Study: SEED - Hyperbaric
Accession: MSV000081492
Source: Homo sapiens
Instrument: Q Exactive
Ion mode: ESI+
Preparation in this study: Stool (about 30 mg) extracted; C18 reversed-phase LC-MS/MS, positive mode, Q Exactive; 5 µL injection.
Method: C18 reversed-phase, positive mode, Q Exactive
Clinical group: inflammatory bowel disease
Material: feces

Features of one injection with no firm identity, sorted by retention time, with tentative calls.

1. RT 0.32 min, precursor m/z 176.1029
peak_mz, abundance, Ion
60.056, 53, 
70.065, 536, C4H8N+
72.081, 999, C4H10N+
73.084, 103, 
84.081, 64, C5H10N+ loss of CH4N2O3
88.039, 60, C3H6NO2+ loss of C3H8N2O
113.071, 506, C5H9N2O+ loss of CH5NO2
114.055, 88, C5H8NO2+ loss of CH6N2O
115.087, 160, C5H11N2O+ loss of CH3NO2
116.071, 140, C5H10NO2+ loss of CH4N2O
130.086, 61, 
130.098, 54, C5H12N3O+ loss of CH2O2
159.076, 736, C6H11N2O3+ loss of NH3
176.103, 56, precursor
Interpretation: [M+H]+ of C6H13N3O3, probably Citrulline, NC(=O)NCCCC(N)C(=O)O.
Chance of each structure for C6H13N3O3 [M+H]+: Citrulline, NC(=O)NCCCC(N)C(=O)O: 0.85; not listed: 0.15

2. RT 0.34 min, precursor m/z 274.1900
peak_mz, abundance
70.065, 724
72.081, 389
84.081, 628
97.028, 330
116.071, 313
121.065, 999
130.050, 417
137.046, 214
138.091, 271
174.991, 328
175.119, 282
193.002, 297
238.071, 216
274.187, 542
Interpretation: By mass alone: 138.091 C8H12NO+, 121.065 C8H9O+, 84.081 C5H10N+, 72.081 C4H10N+, 70.065 C4H8N+. Often a marker: 84.081 (lysine or pipecolate immonium), 70.065 (proline immonium); isomers are possible. Tentative formulas, best first: C16H24N3O+ (score 0.17, explains 42%).

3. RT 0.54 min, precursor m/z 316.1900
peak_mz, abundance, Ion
70.065, 999, C4H8N+
72.081, 226, C4H10N+
74.060, 166, C3H8NO+
86.096, 591, C5H12N+
116.071, 739, C5H10NO2+
154.050, 371, C7H8NO3+
171.113, 247, 
173.128, 615, 
199.108, 193, 
200.139, 419, 
203.102, 175, 
215.139, 615, 
298.091, 178, 
316.187, 183, precursor
Interpretation: Tentative composition C19H26NO3+.

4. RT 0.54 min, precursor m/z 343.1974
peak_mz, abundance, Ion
70.065, 999, C4H8N+
72.081, 235, C4H10N+
84.081, 98, C5H10N+
86.096, 236, C5H12N+
110.071, 68, C5H8N3+
116.071, 384, C5H10NO2+
129.102, 131, C6H13N2O+
166.050, 238, C8H8NO3+
183.113, 89, C9H15N2O2+
187.108, 273, C8H15N2O3+
201.123, 115, C9H17N2O3+
215.139, 530, C10H19N2O3+
229.118, 83, C10H17N2O4+
230.113, 73, C9H16N3O4+
Interpretation: [M+H]+ of C15H26N4O5; a weak lead is Leu-Asn-Pro, CC(C)CC(N)C(=O)NC(CC(N)=O)C(=O)N1CCCC1C(=O)O or something close to it.
Chance of each structure for C15H26N4O5 [M+H]+: Leu-Asn-Pro, CC(C)CC(N)C(=O)NC(CC(N)=O)C(=O)N1CCCC1C(=O)O: 0.38; Ile-Asn-Pro, CCC(C)C(N)C(=O)NC(CC(N)=O)C(=O)N1CCCC1C(=O)O: 0.07; not listed: 0.55

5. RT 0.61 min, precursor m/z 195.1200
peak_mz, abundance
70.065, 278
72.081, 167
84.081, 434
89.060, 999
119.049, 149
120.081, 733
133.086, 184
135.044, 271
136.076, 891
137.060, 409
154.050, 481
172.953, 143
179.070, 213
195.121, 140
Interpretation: By mass alone: 84.081 C5H10N+, 72.081 C4H10N+, 70.065 C4H8N+. Often a marker: 84.081 (lysine or pipecolate immonium), 70.065 (proline immonium); isomers are possible.

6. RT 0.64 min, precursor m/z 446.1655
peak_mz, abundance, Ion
70.065, 443, C4H8N+
72.081, 187, C4H10N+
84.081, 161, C5H10N+
86.096, 476, C5H12N+
87.044, 693, C4H7O2+
129.102, 227, 
166.050, 100, C8H8NO3+
178.050, 184, C9H8NO3+
187.108, 175, 
201.123, 103, 
208.060, 149, C10H10NO4+
215.139, 223, 
264.086, 488, C13H14NO5+
282.097, 999, C13H16NO6+
Interpretation: Tentative composition C19H28NO11+.

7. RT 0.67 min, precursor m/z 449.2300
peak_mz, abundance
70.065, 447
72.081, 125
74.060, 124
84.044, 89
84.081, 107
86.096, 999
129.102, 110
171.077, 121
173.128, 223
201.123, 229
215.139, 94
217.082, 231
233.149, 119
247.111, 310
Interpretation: By mass alone: 171.077 C7H11N2O3+, 129.102 C6H13N2O+, 86.096 C5H12N+, 84.081 C5H10N+, 84.044 C4H6NO+, 74.060 C3H8NO+, 72.081 C4H10N+, 70.065 C4H8N+. Often a marker: 86.096 (leucine or isoleucine immonium), 70.065 (proline immonium); isomers are possible. Tentative formulas, best first: C20H37N2O7S+ (score 0.12, explains 97%).

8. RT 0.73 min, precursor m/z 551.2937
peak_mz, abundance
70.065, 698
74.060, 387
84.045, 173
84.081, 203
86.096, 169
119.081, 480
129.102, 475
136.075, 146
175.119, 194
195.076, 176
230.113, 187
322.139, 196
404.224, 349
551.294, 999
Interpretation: By mass alone: 129.102 C6H13N2O+, 119.081 C4H11N2O2+, 86.096 C5H12N+, 84.081 C5H10N+, 84.045 C4H6NO+, 74.060 C3H8NO+, 70.065 C4H8N+. Often a marker: 86.096 (leucine or isoleucine immonium), 84.081 (lysine or pipecolate immonium), 84.045 (glutamate or glutamine fragment); isomers are possible.

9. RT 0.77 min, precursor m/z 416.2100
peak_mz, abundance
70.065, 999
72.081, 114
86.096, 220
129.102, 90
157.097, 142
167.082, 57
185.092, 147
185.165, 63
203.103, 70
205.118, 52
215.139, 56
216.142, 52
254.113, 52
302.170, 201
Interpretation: By mass alone: 167.082 C8H11N2O2+, 157.097 C7H13N2O2+, 129.102 C6H13N2O+, 86.096 C5H12N+, 72.081 C4H10N+, 70.065 C4H8N+. Often a marker: 86.096 (leucine or isoleucine immonium), 70.065 (proline immonium); isomers are possible.

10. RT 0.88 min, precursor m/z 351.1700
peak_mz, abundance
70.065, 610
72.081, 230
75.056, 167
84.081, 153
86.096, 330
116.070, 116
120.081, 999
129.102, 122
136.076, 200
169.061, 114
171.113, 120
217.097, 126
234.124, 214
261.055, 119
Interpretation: Tentative formulas, best first: C21H23N2O3+ (score 0.62, explains 83%). Top candidate: [M+H]+ of C21H22N2O3. Assuming C21H23N2O3+: assigned ions: 217.097 C12H13N2O2+, 171.113 C8H15N2O2+, 169.061 C7H9N2O3+, 136.076 C8H10NO+, 129.102 C6H13N2O+, 120.081 C8H10N+, 116.070 C5H10NO2+, 86.096 C5H12N+, 84.081 C5H10N+, 75.056 C2H7N2O+, 72.081 C4H10N+, 70.065 C4H8N+.

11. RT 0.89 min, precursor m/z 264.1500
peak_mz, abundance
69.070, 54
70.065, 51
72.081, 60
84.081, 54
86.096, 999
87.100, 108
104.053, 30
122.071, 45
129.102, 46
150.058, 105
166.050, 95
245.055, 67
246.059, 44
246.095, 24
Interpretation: By mass alone: 86.096 C5H12N+, 84.081 C5H10N+, 72.081 C4H10N+, 70.065 C4H8N+, 69.070 C5H9+. Often a marker: 86.096 (leucine or isoleucine immonium); isomers are possible.

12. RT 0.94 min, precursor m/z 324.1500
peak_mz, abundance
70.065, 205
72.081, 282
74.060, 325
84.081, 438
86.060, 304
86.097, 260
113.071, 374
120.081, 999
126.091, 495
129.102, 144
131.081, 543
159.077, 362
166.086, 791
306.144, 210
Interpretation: By mass alone: 159.077 C6H11N2O3+, 131.081 C5H11N2O2+, 129.102 C6H13N2O+, 120.081 C8H10N+, 113.071 C5H9N2O+, 86.097 C5H12N+, 86.060 C4H8NO+, 84.081 C5H10N+, 74.060 C3H8NO+, 72.081 C4H10N+, 70.065 C4H8N+. Often a marker: 120.081 (phenylalanine immonium), 86.097 (leucine or isoleucine immonium), 84.081 (lysine or pipecolate immonium); isomers are possible.

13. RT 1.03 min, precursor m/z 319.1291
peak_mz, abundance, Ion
70.065, 101, C4H8N+
72.081, 475, C4H10N+
74.060, 128, C3H8NO+
84.081, 97, C5H10N+
86.096, 172, C5H12N+
127.087, 125, C6H11N2O+
128.107, 87, C7H14NO+
129.102, 91, C6H13N2O+
173.129, 196, 
175.090, 83, 
201.124, 142, 
219.134, 107, 
301.118, 392, C16H17N2O4+ loss of H2O
319.129, 999, precursor
Interpretation: Tentative composition C16H19N2O5+. This spectrum alone may not be enough to confirm it.

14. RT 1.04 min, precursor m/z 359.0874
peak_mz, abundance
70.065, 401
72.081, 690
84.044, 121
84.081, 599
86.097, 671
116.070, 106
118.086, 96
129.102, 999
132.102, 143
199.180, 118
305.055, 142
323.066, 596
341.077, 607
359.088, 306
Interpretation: Precursor loses H2O to 341.077, 2 H2O to 323.066. Tentative formulas, best first: C17H15N2O7+ (score 0.89, explains 88%). Top candidate: [M+H]+ of C17H14N2O7. Assuming C17H15N2O7+: peaks explained: 341.077 C17H13N2O6+, 323.066 C17H11N2O5+, 305.055 C17H9N2O4+, 84.044 C4H6NO+, 70.065 C4H8N+.

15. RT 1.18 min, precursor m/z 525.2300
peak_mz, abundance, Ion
70.065, 647, C4H8N+
72.081, 487, C4H10N+
86.096, 275, C5H12N+
87.055, 129, C3H7N2O+
118.086, 128, C5H12NO2+
120.081, 222, C8H10N+
129.102, 237, C6H13N2O+
136.076, 393, C8H10NO+
173.092, 437, C7H13N2O3+
231.171, 366, C11H23N2O3+
297.116, 999, 
410.200, 324, C16H29N5NaO6+
412.144, 544, C14H23N5NaO8+
525.225, 931, precursor
Interpretation: Tentative composition C20H34N6NaO9+. This ion alone may not settle the call.

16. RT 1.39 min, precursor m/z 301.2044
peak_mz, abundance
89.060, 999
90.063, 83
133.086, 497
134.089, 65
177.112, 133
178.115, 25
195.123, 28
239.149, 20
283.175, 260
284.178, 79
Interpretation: By mass alone: 89.060 C4H9O2+. Often a marker: 89.060 (polyethylene glycol unit); isomers are possible.

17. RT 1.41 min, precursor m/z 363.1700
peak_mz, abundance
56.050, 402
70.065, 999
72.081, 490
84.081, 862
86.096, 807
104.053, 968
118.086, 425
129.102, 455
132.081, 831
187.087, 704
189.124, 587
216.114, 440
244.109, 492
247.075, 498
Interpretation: By mass alone: 132.081 C9H10N+, 129.102 C6H13N2O+, 118.086 C5H12NO2+, 86.096 C5H12N+, 84.081 C5H10N+, 72.081 C4H10N+, 70.065 C4H8N+, 56.050 C3H6N+. Often a marker: 86.096 (leucine or isoleucine immonium), 84.081 (lysine or pipecolate immonium), 70.065 (proline immonium); isomers are possible.

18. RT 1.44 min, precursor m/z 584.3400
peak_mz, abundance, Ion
70.065, 999, C4H8N+
72.081, 173, C4H10N+
84.044, 95, C4H6NO+
86.096, 384, C5H12N+
104.053, 237, 
129.102, 90, C6H13N2O+
147.076, 93, C5H11N2O3+
169.133, 230, C9H17N2O+
183.150, 375, C10H19N2O+
197.128, 241, C10H17N2O2+
257.124, 238, 
258.108, 211, C10H16N3O5+
438.272, 102, C21H36N5O5+
584.341, 173, precursor
Interpretation: Tentative composition C26H46N7O8+.

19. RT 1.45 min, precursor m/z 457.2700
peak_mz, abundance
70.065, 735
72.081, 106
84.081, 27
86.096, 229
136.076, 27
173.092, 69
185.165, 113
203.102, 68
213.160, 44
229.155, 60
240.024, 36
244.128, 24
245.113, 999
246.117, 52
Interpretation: By mass alone: 173.092 C7H13N2O3+, 86.096 C5H12N+, 72.081 C4H10N+, 70.065 C4H8N+. Often a marker: 70.065 (proline immonium); isomers are possible.

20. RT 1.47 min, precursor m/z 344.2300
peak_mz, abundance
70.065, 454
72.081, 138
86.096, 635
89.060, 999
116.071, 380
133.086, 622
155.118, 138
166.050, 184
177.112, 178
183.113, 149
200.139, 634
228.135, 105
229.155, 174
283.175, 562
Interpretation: By mass alone: 155.118 C8H15N2O+, 133.086 C6H13O3+, 116.071 C5H10NO2+, 89.060 C4H9O2+, 86.096 C5H12N+, 72.081 C4H10N+, 70.065 C4H8N+. Often a marker: 133.086 (polyethylene glycol unit), 89.060 (polyethylene glycol unit), 86.096 (leucine or isoleucine immonium); isomers are possible.

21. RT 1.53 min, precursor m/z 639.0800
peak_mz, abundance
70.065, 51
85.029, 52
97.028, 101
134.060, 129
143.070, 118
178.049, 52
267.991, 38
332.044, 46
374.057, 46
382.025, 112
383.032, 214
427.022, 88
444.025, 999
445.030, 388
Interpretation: By mass alone: 143.070 C7H11O3+, 97.028 C5H5O2+, 85.029 C4H5O2+, 70.065 C4H8N+.

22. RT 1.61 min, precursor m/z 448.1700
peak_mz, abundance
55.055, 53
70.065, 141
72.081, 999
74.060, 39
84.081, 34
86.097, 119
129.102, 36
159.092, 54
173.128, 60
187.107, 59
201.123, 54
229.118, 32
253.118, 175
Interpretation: By mass alone: 173.128 C8H17N2O2+, 159.092 C10H11N2+, 86.097 C5H12N+, 72.081 C4H10N+, 70.065 C4H8N+, 55.055 C4H7+.

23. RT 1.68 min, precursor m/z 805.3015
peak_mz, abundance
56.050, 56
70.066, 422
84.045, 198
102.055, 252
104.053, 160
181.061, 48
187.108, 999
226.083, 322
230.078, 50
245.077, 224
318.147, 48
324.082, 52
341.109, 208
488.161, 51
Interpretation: By mass alone: 102.055 C4H8NO2+, 84.045 C4H6NO+, 70.066 C4H8N+, 56.050 C3H6N+. Often a marker: 84.045 (glutamate or glutamine fragment), 70.066 (proline immonium); isomers are possible.

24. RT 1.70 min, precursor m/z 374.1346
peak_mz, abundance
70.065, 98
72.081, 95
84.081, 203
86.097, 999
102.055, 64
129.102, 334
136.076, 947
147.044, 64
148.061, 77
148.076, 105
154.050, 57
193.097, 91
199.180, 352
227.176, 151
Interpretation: By mass alone: 154.050 C7H8NO3+, 136.076 C8H10NO+, 129.102 C6H13N2O+, 102.055 C4H8NO2+, 86.097 C5H12N+, 84.081 C5H10N+, 72.081 C4H10N+, 70.065 C4H8N+. Often a marker: 136.076 (tyrosine immonium), 86.097 (leucine or isoleucine immonium), 84.081 (lysine or pipecolate immonium); isomers are possible.

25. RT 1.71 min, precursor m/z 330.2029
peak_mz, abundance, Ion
70.065, 999, C4H8N+
72.081, 231, C4H10N+
74.060, 192, C3H8NO+
84.081, 126, C5H10N+
86.097, 279, C5H12N+
116.071, 600, C5H10NO2+
129.102, 111, C6H13N2O+
132.102, 113, C6H14NO2+
171.113, 305, C8H15N2O2+
187.144, 488, C9H19N2O2+
199.108, 184, C9H15N2O3+
215.139, 128, C10H19N2O3+
229.155, 606, C11H21N2O3+
330.202, 150, precursor
Interpretation: C15H28N3O5+; most likely C15H27N3O5 as [M+H]+. No structure assigned.
Chance of each structure for C15H27N3O5 [M+H]+: Thr-Ile-Pro, CCC(C)C(NC(=O)C(N)C(C)O)C(=O)N1CCCC1C(=O)O: 0.18; Thr-Pro-Ile, CCC(C)C(NC(=O)C1CCCN1C(=O)C(N)C(C)O)C(=O)O: 0.04; not listed: 0.78

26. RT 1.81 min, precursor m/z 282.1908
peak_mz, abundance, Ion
70.065, 190, C4H8N+
72.081, 194, C4H10N+
84.081, 366, C5H10N+
86.097, 242, C5H12N+
87.044, 334, C4H7O2+
89.060, 999, C4H9O2+
110.071, 47, 
118.086, 95, C5H12NO2+
120.080, 97, C8H10N+
129.102, 197, 
133.086, 394, C6H13O3+
170.042, 246, 
177.112, 46, C8H17O4+
264.084, 35, 
Interpretation: Tentative composition C12H28NO6+.
Chance of each structure: 18-Crown-6, C1COCCOCCOCCOCCOCCO1 as [M+NH4]+: 0.30; 2-[2-[bis[2-(2-hydroxyethoxy)ethyl]amino]ethoxy]ethanol, OCCOCCN(CCOCCO)CCOCCO as [M+H]+: 0.08; NCCOCCOCCOCCOCCOCCO as [M+H]+: 0.03; not listed: 0.59

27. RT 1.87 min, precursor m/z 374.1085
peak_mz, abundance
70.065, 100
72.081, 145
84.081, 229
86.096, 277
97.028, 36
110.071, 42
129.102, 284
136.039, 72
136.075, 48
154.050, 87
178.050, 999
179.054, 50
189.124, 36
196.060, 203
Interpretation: By mass alone: 154.050 C7H8NO3+, 129.102 C6H13N2O+, 86.096 C5H12N+, 84.081 C5H10N+, 72.081 C4H10N+, 70.065 C4H8N+. Often a marker: 86.096 (leucine or isoleucine immonium), 84.081 (lysine or pipecolate immonium); isomers are possible.

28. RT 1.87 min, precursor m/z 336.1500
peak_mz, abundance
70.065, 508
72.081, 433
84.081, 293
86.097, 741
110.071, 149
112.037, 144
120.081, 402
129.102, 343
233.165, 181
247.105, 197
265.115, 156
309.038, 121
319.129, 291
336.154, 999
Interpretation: By mass alone: 120.081 C8H10N+, 110.071 C5H8N3+, 86.097 C5H12N+, 84.081 C5H10N+, 72.081 C4H10N+, 70.065 C4H8N+. Often a marker: 120.081 (phenylalanine immonium), 110.071 (histidine immonium), 86.097 (leucine or isoleucine immonium); isomers are possible.

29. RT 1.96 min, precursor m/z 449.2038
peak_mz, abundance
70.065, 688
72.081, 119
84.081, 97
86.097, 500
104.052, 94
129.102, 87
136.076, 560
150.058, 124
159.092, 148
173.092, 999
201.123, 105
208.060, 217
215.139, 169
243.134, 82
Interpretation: By mass alone: 173.092 C7H13N2O3+, 159.092 C10H11N2+, 136.076 C8H10NO+, 86.097 C5H12N+, 84.081 C5H10N+, 72.081 C4H10N+, 70.065 C4H8N+. Often a marker: 136.076 (tyrosine immonium), 86.097 (leucine or isoleucine immonium), 70.065 (proline immonium); isomers are possible.
